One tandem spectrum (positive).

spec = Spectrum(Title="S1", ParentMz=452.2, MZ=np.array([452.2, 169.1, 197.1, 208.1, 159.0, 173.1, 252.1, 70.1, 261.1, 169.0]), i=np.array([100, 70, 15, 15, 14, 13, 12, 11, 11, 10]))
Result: Ion formula probably C21H35NNaO8+. Another ion of the same compound would help confirm this. (p = 0.62). Observed at 135 s.

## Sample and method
Mass spectrometer: Maxis II HD Bruker q-TOF
Run type: standard
Study: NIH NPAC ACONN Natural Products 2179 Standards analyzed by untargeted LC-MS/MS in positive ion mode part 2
